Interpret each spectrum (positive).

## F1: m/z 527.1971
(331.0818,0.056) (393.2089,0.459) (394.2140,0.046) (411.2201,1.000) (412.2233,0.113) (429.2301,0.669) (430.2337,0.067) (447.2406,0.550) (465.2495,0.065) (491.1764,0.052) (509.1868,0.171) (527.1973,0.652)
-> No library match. Formula candidates: C23H35N4O6S2+ (score 0.11, explains 84%). Losses from the precursor: H2O to 509.1868, SO3 to 447.2406. Retention 4.3 min.

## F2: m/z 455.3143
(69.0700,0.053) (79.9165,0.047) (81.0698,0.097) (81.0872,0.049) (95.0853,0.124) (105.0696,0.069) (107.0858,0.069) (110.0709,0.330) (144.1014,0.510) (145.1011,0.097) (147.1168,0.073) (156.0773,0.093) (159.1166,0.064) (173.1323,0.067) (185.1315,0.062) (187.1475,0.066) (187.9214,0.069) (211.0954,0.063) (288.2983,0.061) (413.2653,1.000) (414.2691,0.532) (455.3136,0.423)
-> Composition C29H43O4+; not identified further. This scan alone may not settle the call. Retention 4.3 min.

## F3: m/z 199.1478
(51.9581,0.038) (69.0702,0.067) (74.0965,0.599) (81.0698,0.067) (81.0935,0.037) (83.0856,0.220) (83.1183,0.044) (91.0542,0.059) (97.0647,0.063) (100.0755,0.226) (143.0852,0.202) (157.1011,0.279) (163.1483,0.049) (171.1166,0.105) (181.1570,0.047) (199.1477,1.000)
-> Ion formula probably C15H19+. Retention 4.3 min.
Peak formulas, by exact mass: m/z 69.0702 C5H9+; m/z 81.0698 C6H9+; m/z 83.0856 C6H11+; m/z 91.0542 C7H7+; m/z 143.0852 C11H11+ (C4H8 lost); m/z 157.1011 C12H13+ (C3H6 lost); m/z 171.1166 C13H15+ (C2H4 lost); m/z 199.1477 precursor

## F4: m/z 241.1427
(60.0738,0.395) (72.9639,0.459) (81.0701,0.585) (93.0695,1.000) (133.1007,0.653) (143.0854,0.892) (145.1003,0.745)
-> Ion formula probably C13H21O4+. Retention 4.3 min.
Ranked candidates for C13H20O4 [M+H]+: CC12CCC(O)C(CCC(=O)O)C1CCC2=O (0.22); C=CC1OC1(C)C1C(OC)C(O)CCC12CO2 (0.06); C=C1C(OCOC)CC2=CC(O)C(O)CC12C (0.05); none of these (0.67)
Peak formulas, by exact mass: m/z 81.0701 C6H9+; m/z 93.0695 C7H9+; m/z 133.1007 C10H13+; m/z 143.0854 C11H11+ (C2H10O4 lost); m/z 145.1003 C11H13+ (C2H8O4 lost)

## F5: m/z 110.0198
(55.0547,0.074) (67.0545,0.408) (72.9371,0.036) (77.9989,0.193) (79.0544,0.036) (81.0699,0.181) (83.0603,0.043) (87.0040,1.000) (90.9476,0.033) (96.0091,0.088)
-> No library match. No confident formula. Retention 4.4 min.

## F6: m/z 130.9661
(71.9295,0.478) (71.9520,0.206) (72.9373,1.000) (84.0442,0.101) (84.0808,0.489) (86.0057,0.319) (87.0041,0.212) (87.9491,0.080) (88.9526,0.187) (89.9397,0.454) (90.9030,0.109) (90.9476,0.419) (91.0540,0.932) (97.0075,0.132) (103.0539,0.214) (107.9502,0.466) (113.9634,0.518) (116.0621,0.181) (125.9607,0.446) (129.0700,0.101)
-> Likely inorganic or metal-containing ion. Retention 4.4 min.

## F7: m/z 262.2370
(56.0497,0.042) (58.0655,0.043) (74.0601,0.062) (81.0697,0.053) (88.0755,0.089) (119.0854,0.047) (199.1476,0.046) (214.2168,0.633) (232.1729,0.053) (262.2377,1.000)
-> [M+H]+ of C14H31NO3; a weak lead is N,N-bis(2-hydroxyethyl)decan-1-amine oxide, CCCCCCCCCC[N+]([O-])(CCO)CCO or something close to it. Retention 4.4 min.
Ranked candidates for C14H31NO3 [M+H]+: N,N-bis(2-hydroxyethyl)decan-1-amine oxide, CCCCCCCCCC[N+]([O-])(CCO)CCO (0.61); none of these (0.39)
Peak formulas, by exact mass: m/z 56.0497 C3H6N+; m/z 58.0655 C3H8N+; m/z 74.0601 C3H8NO+; m/z 81.0697 C6H9+; m/z 88.0755 C4H10NO+; m/z 119.0854 C9H11+; m/z 214.2168 C13H28NO+ (CH4O2 lost); m/z 262.2377 precursor

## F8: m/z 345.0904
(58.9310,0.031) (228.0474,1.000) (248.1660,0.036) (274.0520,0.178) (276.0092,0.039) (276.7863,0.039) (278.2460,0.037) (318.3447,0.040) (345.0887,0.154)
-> Likely formula C17H16N2O4S ([M+H]+, ion C17H17N2O4S+). This scan alone may not settle the call. Retention 4.4 min.
Peak formulas, by exact mass: m/z 228.0474 C13H10NOS+; m/z 274.0520 C14H12NO3S+ (C3H5NO lost); m/z 345.0887 precursor

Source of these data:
Organism or sample type: Mus musculus
Instrument: Q Exactive
Study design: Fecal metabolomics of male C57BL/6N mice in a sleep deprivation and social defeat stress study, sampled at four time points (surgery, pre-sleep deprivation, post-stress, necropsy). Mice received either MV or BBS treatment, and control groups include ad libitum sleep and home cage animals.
Material: stool
Treatment: BBS (control)
Time: post stress
Strain: C57BL/6N
Method: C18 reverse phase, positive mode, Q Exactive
Sleep: sleep deprivation
Extract: methanol-water (1:1)
Latitude and longitude as deposited: 42.06 N, 87.67 W
Project: ONR Primary - Stool
Tags: sleep, GNPS, ONR, Stool, Metabolomics
MassIVE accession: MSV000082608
